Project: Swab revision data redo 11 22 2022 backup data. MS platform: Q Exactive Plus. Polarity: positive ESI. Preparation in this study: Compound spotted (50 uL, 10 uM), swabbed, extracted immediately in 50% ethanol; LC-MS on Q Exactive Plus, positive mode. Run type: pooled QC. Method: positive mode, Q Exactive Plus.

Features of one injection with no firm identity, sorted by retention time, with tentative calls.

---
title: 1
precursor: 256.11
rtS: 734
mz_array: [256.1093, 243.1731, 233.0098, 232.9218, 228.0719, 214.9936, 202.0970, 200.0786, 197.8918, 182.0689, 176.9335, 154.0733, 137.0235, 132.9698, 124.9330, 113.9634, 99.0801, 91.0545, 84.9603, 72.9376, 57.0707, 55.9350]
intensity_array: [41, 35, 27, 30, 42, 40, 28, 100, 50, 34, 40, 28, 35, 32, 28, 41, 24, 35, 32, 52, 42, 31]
No annotation.

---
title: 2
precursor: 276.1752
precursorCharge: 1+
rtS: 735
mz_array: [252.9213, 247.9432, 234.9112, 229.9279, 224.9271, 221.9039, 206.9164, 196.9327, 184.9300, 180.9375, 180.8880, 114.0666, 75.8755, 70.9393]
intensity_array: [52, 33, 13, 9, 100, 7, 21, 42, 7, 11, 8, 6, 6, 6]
Reads as inorganic or metal-containing ion.

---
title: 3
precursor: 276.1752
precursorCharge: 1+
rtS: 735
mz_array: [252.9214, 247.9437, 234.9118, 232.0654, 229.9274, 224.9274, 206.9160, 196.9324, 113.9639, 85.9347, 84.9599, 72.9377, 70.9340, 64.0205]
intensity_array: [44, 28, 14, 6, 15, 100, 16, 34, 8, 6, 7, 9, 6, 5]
Reads as inorganic or metal-containing ion.

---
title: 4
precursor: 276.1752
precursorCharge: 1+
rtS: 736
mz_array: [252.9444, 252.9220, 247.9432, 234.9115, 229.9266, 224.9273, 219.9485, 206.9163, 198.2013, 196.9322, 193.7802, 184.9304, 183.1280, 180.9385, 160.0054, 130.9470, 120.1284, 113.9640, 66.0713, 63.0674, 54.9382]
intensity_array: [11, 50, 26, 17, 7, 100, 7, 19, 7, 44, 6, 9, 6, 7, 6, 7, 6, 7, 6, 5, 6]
Reads as inorganic or metal-containing ion.

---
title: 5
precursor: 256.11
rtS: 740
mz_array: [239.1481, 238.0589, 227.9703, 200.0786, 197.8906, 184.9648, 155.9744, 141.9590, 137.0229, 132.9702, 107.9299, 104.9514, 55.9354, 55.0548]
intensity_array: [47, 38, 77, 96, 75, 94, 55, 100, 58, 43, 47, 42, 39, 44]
Reads as inorganic or metal-containing ion. A better scan would help confirm this.

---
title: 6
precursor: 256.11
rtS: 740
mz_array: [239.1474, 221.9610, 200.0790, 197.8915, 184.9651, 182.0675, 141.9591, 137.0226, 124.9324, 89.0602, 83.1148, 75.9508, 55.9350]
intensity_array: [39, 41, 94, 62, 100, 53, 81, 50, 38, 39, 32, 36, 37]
Reads as inorganic or metal-containing ion. A better scan would help confirm this.

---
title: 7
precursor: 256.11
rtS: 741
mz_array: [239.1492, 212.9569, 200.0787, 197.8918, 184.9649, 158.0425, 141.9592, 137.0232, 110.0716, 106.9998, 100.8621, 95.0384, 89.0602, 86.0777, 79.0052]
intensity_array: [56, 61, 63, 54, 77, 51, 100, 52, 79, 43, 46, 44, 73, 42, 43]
Reads as inorganic or metal-containing ion. A better scan would help confirm this.
